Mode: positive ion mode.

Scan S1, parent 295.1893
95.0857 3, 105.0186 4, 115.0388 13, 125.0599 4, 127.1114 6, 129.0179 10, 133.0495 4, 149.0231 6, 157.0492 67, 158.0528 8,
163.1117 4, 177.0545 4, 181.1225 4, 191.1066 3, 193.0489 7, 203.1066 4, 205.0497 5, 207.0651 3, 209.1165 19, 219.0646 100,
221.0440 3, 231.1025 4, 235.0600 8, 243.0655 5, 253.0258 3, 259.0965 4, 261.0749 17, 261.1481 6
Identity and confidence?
Best ion formula, uncertain: C17H27O4+. A better scan would help confirm this. Some main peaks are unassigned, so the spectrum may be mixed. Eluted at 8.3 min.

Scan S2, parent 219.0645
81.0700 1, 93.0703 2, 95.0857 7, 105.0696 1 = C8H9+, 109.1010 5, 112.1203 1, 119.0853 4 = C9H11+ (C3O4 lost), 121.0647 4 = C8H9O+ (C4H2O3 lost), 123.0810 1, 137.0959 12,
138.0981 1, 145.0641 1 = C10H9O+ (C2H2O3 lost), 155.1066 2, 156.0738 1, 159.0804 1, 163.0389 4 = C9H7O3+ (C3H4O lost), 163.0746 12 = C10H11O2+ (C2O2 lost), 165.0904 4, 173.0591 13 = C11H9O2+ (CH2O2 lost), 176.0461 2,
177.0175 5 = C9H5O4+ (C3H6 lost), 183.1018 1, 189.0913 2, 191.0699 20 = C11H11O3+ (CO lost), 192.0724 1, 201.0537 21 = C12H9O3+ (H2O lost), 201.1630 1, 219.0645 100 = precursor
Annotation?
Ion C12H11O4+, likely [M+H]+ of C12H10O4; structure open. (p = 0.72). Eluted at 8.2 min.
Ranked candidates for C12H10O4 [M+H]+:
Orthosporinin, CC=Cc1cc2cc(O)cc(O)c2c(=O)o1: 23%
none of these: 77%

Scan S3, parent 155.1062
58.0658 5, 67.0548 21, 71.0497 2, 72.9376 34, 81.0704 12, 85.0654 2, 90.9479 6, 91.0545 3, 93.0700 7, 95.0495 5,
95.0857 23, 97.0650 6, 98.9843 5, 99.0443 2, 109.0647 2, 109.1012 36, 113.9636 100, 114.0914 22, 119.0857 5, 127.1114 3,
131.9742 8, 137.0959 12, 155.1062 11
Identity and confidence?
Ion C9H15O2+, likely [M+H]+ of C9H14O2; structure open. Some main peaks are unassigned, so the spectrum may be mixed. Eluted at 8.2 min.

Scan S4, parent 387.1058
107.0493 25 = C7H7O+, 131.0489 86 = C9H7O+, 137.0597 40 = C8H9O2+, 147.0435 25 = C9H7O2+, 150.0675 26 = C9H10O2+•, 151.0384 26 = C8H7O3+, 161.0597 29 = C10H9O2+, 162.0670 96 = C10H10O2+•, 167.0700 84 = C9H11O3+, 191.0698 73 = C11H11O3+,
195.0653 35 = C10H11O4+, 207.0285 75 = C10H7O5+, 209.0437 24 = C10H9O5+, 259.0754 22 = C18H11O2+, 263.0546 29 = C13H11O6+, 277.0860 29 = C18H13O3+, 279.1007 24 = C18H15O3+, 287.0696 32 = C19H11O3+, 291.1003 44 = C19H15O3+ (CH4O5 lost), 305.0798 100 = C19H13O4+ (CH6O4 lost),
306.0862 25, 307.0957 31 = C19H15O4+ (CH4O4 lost), 319.0956 52, 324.0978 20 = C19H16O5+•, 337.0688 77 = C19H13O6+ (CH6O2 lost), 337.1061 58, 338.1108 20, 351.1217 21
Annotation?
Tentatively Cleomiscosin B, COc1cc(C2Oc3c(c(OC)cc4ccc(=O)oc34)OC2CO)ccc1O or a related isomer (C20H18O8, [M+H]+). Class: Coumarinolignans. (p = 0.52). Eluted at 8.2 min.
Ranked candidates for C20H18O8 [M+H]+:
Cleomiscosin B, COc1cc(C2Oc3c(c(OC)cc4ccc(=O)oc34)OC2CO)ccc1O: 15%
Cleomiscosin A, COc1cc(C2Oc3c(OC)cc4ccc(=O)oc4c3OC2CO)ccc1O: 10%
none of these: 75%

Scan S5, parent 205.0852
57.0705 10 = C4H9+, 87.0444 20 = C4H7O2+, 101.0601 2, 109.1014 2, 117.0700 2, 121.0653 4 = C8H9O+ (C4H4O2 lost), 123.1166 2, 145.0646 9 = C10H9O+ (C2H4O2 lost), 149.0229 100 = C8H5O3+ (C4H8 lost), 150.0265 5,
163.9391 11, 173.0598 5 = C11H9O2+ (CH4O lost), 187.1119 2, 205.0859 6 = precursor
What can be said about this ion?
[M+H-H2O]+ of C12H14O4; best candidate, uncertain: Monobutyl phthalate, CCCCOC(=O)c1ccccc1C(=O)O. (p = 0.64). Eluted at 8.3 min.
Ranked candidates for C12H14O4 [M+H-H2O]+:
Monobutyl phthalate, CCCCOC(=O)c1ccccc1C(=O)O: 64%
none of these: 36%

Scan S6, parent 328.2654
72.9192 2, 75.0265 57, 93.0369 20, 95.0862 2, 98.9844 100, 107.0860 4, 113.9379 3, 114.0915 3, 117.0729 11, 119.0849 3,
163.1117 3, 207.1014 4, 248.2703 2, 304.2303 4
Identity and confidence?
Best ion formula, uncertain: C19H38NOS+. Another ion of the same compound would help confirm this. Some main peaks are unassigned, so the spectrum may be mixed. Eluted at 8.3 min.

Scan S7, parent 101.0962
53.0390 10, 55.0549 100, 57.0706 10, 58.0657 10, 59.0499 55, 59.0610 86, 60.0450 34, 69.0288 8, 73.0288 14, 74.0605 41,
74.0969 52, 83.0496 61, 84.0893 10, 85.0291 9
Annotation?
Ion C6H13O+, likely [M+H]+ of C6H12O; structure open. Eluted at 8.4 min.

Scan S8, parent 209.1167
59.0498 36 = C3H7O+, 73.0653 11 = C4H9O+, 81.0703 6 = C6H9+, 87.0444 4 = C4H7O2+, 89.0600 5, 93.0699 9 = C7H9+, 95.0856 6 = C7H11+, 107.0857 11 = C8H11+, 109.0652 5 = C7H9O+, 109.1016 6 = C8H13+,
111.0804 5 = C7H11O+ (C5H6O2 lost), 121.0650 5 = C8H9O+ (C4H8O2 lost), 121.1009 5 = C9H13+ (C3H4O3 lost), 125.0598 4 = C7H9O2+ (C5H8O lost), 129.0180 22, 133.1009 5 = C10H13+ (C2H4O3 lost), 139.0025 10, 148.8160 4, 149.0596 10 = C9H9O2+ (C3H8O lost), 149.0961 5 = C10H13O+ (C2H4O2 lost),
151.1114 30 = C10H15O+ (C2H2O2 lost), 163.1484 4, 167.0704 11 = C9H11O3+ (C3H6 lost), 181.0849 4 = C10H13O3+ (C2H4 lost), 191.0705 5, 191.1067 4 = C12H15O2+ (H2O lost), 191.1427 21, 209.1165 100 = precursor
Which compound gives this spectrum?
Ion C12H17O3+, likely [M+H]+ of C12H16O3; structure open. (p = 0.85). Eluted at 8.3 min.
Ranked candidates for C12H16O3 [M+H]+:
Anisyl butyrate, CCCC(=O)OCc1ccc(OC)cc1: 23%
Cc1ccc(C(C)C)c(OC(=O)CO)c1 (in silico): 3%
none of these: 74%

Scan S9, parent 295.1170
115.0390 15 = C5H7O3+, 125.0598 6 = C7H9O2+, 127.1112 7 = C8H15O+, 129.0180 14 = C5H5O4+, 133.0496 6 = C5H9O4+, 149.0227 7 = C8H5O3+, 157.0492 100 = C7H9O4+, 158.0523 12, 163.1115 4 = C11H15O+, 171.1379 4,
177.0543 8 = C10H9O3+, 191.1066 5 = C12H15O2+, 193.0488 7 = C10H9O4+, 203.1068 14 = C13H15O2+ (C2H4O4 lost), 205.0493 12 = C11H9O4+ (C4H10O2 lost), 207.0650 8 = C11H11O4+ (C4H8O2 lost), 209.1167 22 = C12H17O3+ (C3H2O3 lost), 213.0910 4 = C14H13O2+ (CH6O4 lost), 215.1069 5 = C14H15O2+ (CH4O4 lost), 219.0645 55 = C12H11O4+ (C3H8O2 lost),
231.1009 27 = C14H15O3+ (CH2O2 + H2O lost), 232.1060 5, 233.0805 9 = C13H13O4+ (C2H6O2 lost), 235.0596 28 = C12H11O5+ (C3H8O lost), 253.0260 6, 259.0959 21 = C15H15O4+ (2 H2O lost), 261.0731 7, 261.1494 5
What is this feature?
Tentatively 3-(2,4-dihydroxypentyl)-8-hydroxy-6-methoxyisochromen-1-one, COc1cc(O)c2c(=O)oc(CC(O)CC(C)O)cc2c1 or a related isomer (C15H18O6, [M+H]+). (p = 0.70). Eluted at 8.3 min.
Ranked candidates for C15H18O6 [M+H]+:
3-(2,4-dihydroxypentyl)-8-hydroxy-6-methoxyisochromen-1-one, COc1cc(O)c2c(=O)oc(CC(O)CC(C)O)cc2c1: 18%
none of these: 82%

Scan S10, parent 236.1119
57.0341 5 = C3H5O+, 59.0499 5 = C3H7O+, 81.0704 7 = C6H9+, 89.0600 8 = C4H9O2+, 101.0599 30 = C5H9O2+, 105.0334 4, 107.0859 4 = C8H11+, 109.1015 6 = C8H13+, 119.0857 5, 121.1016 8,
127.1102 4, 133.1012 6, 154.9659 4, 159.0649 100 = C7H11O4+ (C2H7NO2 lost), 159.1166 5, 161.0592 4, 161.1325 4, 163.0393 12, 163.0756 7, 174.0837 5,
175.1472 4, 177.0179 7, 179.1064 5, 191.0341 7, 191.0692 4, 193.0495 16, 218.1096 7, 219.0652 5
Identity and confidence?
Best ion formula, uncertain: C9H18NO6+. (p = 0.88). Eluted at 8.1 min.
Ranked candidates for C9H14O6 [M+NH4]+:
triacetin, CC(=O)OCC(COC(C)=O)OC(C)=O: 30%
none of these: 70%

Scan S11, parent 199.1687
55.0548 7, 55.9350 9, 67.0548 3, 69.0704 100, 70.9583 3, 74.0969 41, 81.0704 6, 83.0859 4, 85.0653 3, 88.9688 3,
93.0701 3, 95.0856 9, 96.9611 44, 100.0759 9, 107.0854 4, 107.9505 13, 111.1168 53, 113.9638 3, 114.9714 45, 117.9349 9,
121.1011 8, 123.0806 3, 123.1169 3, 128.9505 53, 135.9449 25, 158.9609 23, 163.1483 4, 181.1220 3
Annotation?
Ion C12H23O2+, likely [M+H]+ of C12H22O2; structure open. Some main peaks are unassigned, so the spectrum may be mixed. Eluted at 8.4 min.

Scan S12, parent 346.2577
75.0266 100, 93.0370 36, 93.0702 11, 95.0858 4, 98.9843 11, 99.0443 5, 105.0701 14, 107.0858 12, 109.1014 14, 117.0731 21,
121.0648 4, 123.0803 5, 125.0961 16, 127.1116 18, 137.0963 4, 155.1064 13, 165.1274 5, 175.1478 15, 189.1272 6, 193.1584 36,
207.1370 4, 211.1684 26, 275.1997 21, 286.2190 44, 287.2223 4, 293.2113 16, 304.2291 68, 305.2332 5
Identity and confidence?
By mass alone: 125.0961 C8H13O+, 109.1014 C8H13+, 107.0858 C8H11+, 105.0701 C8H9+, 93.0702 C7H9+. Eluted at 8.1 min.

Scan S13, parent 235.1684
69.0705 28 = C5H9+, 81.0703 15 = C6H9+, 89.0603 25, 95.0860 37 = C7H11+, 101.0601 36 = C5H9O2+, 105.0703 13 = C8H9+, 107.0857 100 = C8H11+, 109.1016 43 = C8H13+, 111.0442 13 = C6H7O2+, 111.0805 46 = C7H11O+,
119.0859 32 = C9H11+, 121.1014 33 = C9H13+, 125.0966 33 = C8H13O+, 133.1010 15 = C10H13+, 135.1169 47 = C10H15+, 145.1012 16 = C11H13+ (C4H10O2 lost), 147.1166 69 = C11H15+ (C4H8O2 lost), 155.0700 17, 159.0651 64, 173.0808 38,
175.0750 47, 175.1484 34 = C13H19+ (C2H4O2 lost), 179.1071 16 = C11H15O2+ (C4H8 lost), 189.1629 53 = C14H21+ (CH2O2 lost), 217.0869 14, 217.1076 45, 217.1583 33 = C15H21O+ (H2O lost), 235.1687 100 = precursor
Annotation?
Ion C15H23O2+, likely [M+H]+ of C15H22O2; structure open. (p = 0.79). Eluted at 8.2 min.

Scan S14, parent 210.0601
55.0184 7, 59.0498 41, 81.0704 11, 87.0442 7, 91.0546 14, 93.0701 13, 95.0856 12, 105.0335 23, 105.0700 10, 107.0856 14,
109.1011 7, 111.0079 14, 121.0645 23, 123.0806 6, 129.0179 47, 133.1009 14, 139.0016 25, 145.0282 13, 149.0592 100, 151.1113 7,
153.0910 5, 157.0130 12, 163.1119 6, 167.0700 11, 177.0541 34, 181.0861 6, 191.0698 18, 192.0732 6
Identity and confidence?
Ion C6H12NO7+, likely [M+NH4]+ of C6H8O7; structure open. Some main peaks are unassigned, so the spectrum may be mixed. Eluted at 8.1 min.

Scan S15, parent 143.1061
55.0550 72 = C4H7+ (C4H8O2 lost), 57.0706 9 = C4H9+ (C4H6O2 lost), 59.0496 10 = C3H7O+ (C5H8O lost), 60.0449 6, 67.0548 6 = C5H7+ (C3H8O2 lost), 69.0339 10 = C4H5O+ (C4H10O lost), 69.0451 22, 69.0705 30 = C5H9+ (C3H6O2 lost), 70.0130 19, 71.0497 31 = C4H7O+ (C4H8O lost),
73.0653 9 = C4H9O+ (C4H6O lost), 79.0183 53, 79.0545 16 = C6H7+ (C2H8O2 lost), 81.0702 16 = C6H9+ (C2H6O2 lost), 83.0495 8 = C5H7O+ (C3H8O lost), 83.0859 68 = C6H11+ (C2H4O2 lost), 84.9601 22, 85.0652 39 = C5H9O+ (C3H6O lost), 88.0234 19, 97.0287 16,
97.0649 28 = C6H9O+ (C2H6O lost), 97.1014 100 = C7H13+ (CH2O2 lost), 102.0132 21, 107.0855 31 = C8H11+ (2 H2O lost), 120.0235 22, 125.0231 56, 125.0960 40 = C8H13O+ (H2O lost), 143.1061 36 = precursor
Best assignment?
Ion C8H15O2+, likely [M+H]+ of C8H14O2; structure open. (p = 0.78). Eluted at 8.2 min.

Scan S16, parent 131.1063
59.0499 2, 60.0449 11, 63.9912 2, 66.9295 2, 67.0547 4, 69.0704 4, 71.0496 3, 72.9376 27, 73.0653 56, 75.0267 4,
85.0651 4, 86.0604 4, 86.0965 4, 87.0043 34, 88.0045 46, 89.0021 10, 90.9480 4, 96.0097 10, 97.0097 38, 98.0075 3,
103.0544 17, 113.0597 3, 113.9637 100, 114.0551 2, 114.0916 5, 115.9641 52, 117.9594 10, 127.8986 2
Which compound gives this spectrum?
Ion C7H15O2+, likely [M+H]+ of C7H14O2; structure open. Some main peaks are unassigned, so the spectrum may be mixed. Eluted at 8.1 min.

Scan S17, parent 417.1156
105.0699 5 = C8H9+, 131.0490 19 = C9H7O+, 132.0568 37 = C9H8O+•, 133.0647 14 = C9H9O+, 160.0515 26 = C10H8O2+•, 161.0592 100 = C10H9O2+, 163.0751 17 = C10H11O2+, 167.0698 49 = C9H11O3+, 173.0598 5 = C11H9O2+, 175.0753 13 = C11H11O2+,
177.0540 6 = C10H9O3+, 179.0701 5 = C10H11O3+, 180.0781 14 = C10H12O3+•, 181.0490 72 = C9H9O4+, 182.0534 5, 182.0936 6, 191.0697 81 = C11H11O3+, 192.0774 83 = C11H12O3+•, 193.0831 6, 207.0284 43 = C10H7O5+,
209.0447 5 = C10H9O5+, 210.0883 6, 221.0445 18 = C11H9O5+, 233.0802 5 = C13H13O4+, 263.0551 10 = C13H11O6+, 293.1568 12, 367.0789 59 = C20H15O7+ (CH6O2 lost), 368.0834 10
What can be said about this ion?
Tentatively Cleomiscosin C, COc1cc(C2Oc3c(OC)cc4ccc(=O)oc4c3OC2CO)cc(OC)c1O or a related isomer (C21H20O9, [M+H]+). Class: Coumarinolignans. (p = 0.52). Eluted at 8.2 min.
Ranked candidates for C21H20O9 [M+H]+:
Cleomiscosin C, COc1cc(C2Oc3c(OC)cc4ccc(=O)oc4c3OC2CO)cc(OC)c1O: 23%
Clemiscosin D, COc1cc(C2Oc3c(c(OC)cc4ccc(=O)oc34)OC2CO)cc(OC)c1O: 10%
Aleuritin, COc1cc(C2Oc3c(OC)cc4oc(=O)ccc4c3OC2CO)cc(OC)c1O: 4%
none of these: 63%

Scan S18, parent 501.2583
90.0255 4, 97.1239 4, 107.0860 5 = C8H11+, 113.9341 4, 121.1011 10 = C9H13+, 149.0961 24 = C10H13O+, 151.1115 20 = C10H15O+, 161.0959 6 = C11H13O+, 173.1318 4 = C13H17+, 184.0963 7 = C9H14NO3+,
199.1479 7 = C15H19+, 210.1118 25 = C11H16NO3+, 213.1635 7 = C16H21+, 241.1592 8 = C17H21O+, 250.1433 18 = C14H20NO3+, 259.1682 10 = C17H23O2+, 354.1369 5, 360.2148 100 = C21H30NO4+, 361.2182 19, 378.2260 89 = C21H32NO5+,
433.9380 5, 474.0167 6
Annotation?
Best ion formula, uncertain: C27H37N2O7+. (p = 0.63). Eluted at 8.1 min.

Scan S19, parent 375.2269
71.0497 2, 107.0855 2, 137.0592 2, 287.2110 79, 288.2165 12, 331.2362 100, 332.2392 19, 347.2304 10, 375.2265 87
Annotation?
Tentative formulas, best first: C21H31N2O4+ 0.45. Eluted at 8.2 min.

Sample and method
The study covers: Bacteria, Fungi
Instrument: Q Exactive Plus
Preparation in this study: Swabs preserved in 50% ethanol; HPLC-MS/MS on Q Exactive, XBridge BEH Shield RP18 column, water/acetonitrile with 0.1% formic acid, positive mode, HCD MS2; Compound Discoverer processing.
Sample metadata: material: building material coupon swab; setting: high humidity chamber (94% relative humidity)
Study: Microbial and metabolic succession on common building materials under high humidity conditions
